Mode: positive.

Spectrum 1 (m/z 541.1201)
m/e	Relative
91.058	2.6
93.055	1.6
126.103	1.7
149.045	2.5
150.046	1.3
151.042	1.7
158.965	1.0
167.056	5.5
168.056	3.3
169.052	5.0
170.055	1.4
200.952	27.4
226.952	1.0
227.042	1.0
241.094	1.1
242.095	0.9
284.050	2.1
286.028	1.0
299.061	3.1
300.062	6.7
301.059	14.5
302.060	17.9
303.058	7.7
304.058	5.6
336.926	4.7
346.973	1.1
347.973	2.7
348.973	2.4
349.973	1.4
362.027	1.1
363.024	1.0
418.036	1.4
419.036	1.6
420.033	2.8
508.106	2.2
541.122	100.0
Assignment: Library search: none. Formula: undetermined. Small ions: 168.056 C10H6N3+, 149.045 C5H9O5+, 126.103 C6H12N3+, 93.055 C3H9O3+. Retention 11.9 min.

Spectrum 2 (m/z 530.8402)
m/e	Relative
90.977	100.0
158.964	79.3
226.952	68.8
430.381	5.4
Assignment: Probably not a sample metabolite as such: salt cluster ion, C5H9O12Cl2Na7K+. Retention 12.2 min.

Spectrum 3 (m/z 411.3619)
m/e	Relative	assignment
81.071	15.0	C6H9+
83.086	36.1	C6H11+
85.102	2.9	C6H13+
93.071	1.8	C7H9+
95.086	5.5	C7H11+
97.065	18.2	C6H9O+
97.102	5.4	C7H13+
107.086	2.3	C8H11+
109.065	13.4	C7H9O+
109.102	3.6	C8H13+
121.101	1.9	C9H13+
123.117	1.8	C9H15+
135.117	3.5	C10H15+
145.102	2.0	C11H13+
149.132	2.5	C11H17+
157.102	2.2	C12H13+
159.117	1.9	C12H15+
161.097	3.7	C11H13O+
163.148	5.1	C12H19+
175.112	2.7	C12H15O+
177.164	2.5	C13H21+
269.291	1.5
275.274	3.8	C20H35+
300.070	1.6
343.222	2.6
393.355	2.4
411.362	100.0	C29H47O+ (precursor)
Assignment: Composition C29H47O+; not identified further. This scan alone may not settle the call. Retention 12.5 min.

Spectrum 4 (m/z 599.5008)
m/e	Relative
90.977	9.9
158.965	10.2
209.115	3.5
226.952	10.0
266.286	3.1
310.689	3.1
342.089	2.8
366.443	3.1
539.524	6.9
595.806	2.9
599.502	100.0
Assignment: Reads as inorganic or metal-containing ion. Retention 12.9 min.

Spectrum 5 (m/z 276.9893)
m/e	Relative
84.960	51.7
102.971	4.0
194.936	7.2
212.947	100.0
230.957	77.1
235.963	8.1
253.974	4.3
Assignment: Reads as inorganic or metal-containing ion. Retention 13.9 min.

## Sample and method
Organism: Mus musculus
Acquired on: Q Exactive
Preparation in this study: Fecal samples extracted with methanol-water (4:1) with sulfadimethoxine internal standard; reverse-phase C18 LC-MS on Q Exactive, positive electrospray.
Sample metadata: extract: methanol-water (4:1); health: healthy; method: C18 reverse phase, positive ESI, Q Exactive; material: feces
Project: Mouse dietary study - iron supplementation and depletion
Tags: Dietary study, iron, metals
Accession: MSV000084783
